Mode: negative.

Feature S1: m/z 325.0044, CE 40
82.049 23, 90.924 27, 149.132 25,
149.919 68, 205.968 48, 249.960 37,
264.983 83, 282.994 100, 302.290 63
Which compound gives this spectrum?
Likely inorganic or metal-containing ion. (p = 0.80). Retention 1.6 min.

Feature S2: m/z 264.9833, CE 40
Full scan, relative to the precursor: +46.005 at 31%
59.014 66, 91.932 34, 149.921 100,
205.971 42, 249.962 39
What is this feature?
Likely inorganic or metal-containing ion. (p = 0.80). Retention 1.7 min.

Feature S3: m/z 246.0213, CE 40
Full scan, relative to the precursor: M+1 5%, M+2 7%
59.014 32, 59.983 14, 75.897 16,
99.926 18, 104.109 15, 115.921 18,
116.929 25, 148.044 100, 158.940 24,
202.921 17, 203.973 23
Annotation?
Tentative formulas, best first: C5H13NO6PS- (38% of fragment height). Losses from the precursor: C3H6 to 203.973, H3PO4 to 148.044. Retention 1.7 min.

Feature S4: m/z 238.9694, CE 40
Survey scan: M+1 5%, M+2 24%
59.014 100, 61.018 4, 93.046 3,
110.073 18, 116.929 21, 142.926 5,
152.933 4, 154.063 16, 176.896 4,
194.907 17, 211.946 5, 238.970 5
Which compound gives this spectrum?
Tentative formulas, best first: C6H7O6S2- (29% of fragment height). Retention 1.7 min.

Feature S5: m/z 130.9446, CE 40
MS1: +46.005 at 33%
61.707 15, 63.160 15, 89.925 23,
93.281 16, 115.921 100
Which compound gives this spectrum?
Likely inorganic or metal-containing ion. (p = 0.80). Retention 1.7 min.

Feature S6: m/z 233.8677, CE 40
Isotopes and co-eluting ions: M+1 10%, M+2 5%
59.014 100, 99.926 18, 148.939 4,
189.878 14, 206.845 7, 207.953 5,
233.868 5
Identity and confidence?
Likely inorganic or metal-containing ion. (p = 0.80). Retention 1.7 min.

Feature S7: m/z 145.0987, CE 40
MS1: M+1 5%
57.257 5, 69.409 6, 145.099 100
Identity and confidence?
Best ion formula, uncertain: C6H13N2O2-. This scan alone may not settle the call. Retention 1.7 min.

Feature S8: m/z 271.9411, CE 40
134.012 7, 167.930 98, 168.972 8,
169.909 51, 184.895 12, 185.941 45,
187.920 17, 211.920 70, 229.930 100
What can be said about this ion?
Likely inorganic or metal-containing ion. (p = 0.80). Retention 1.7 min.

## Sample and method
Sample origin: Mus musculus
MS platform: Thermo Q Exactive HF hybrid Orbitrap
Preparation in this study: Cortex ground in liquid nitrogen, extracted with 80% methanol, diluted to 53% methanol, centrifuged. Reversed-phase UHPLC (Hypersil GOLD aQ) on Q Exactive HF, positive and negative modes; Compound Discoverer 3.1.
Material: anterior cingulate cortex
Genotype: wild type
Strain: C57 (wild-type control for Shank3b)
Sample metadata: treatment: WT; chromatography: Reversed phase; Thermo Hypersil GOLD aQ (100 x 2.1mm,1.9um)
Dataset: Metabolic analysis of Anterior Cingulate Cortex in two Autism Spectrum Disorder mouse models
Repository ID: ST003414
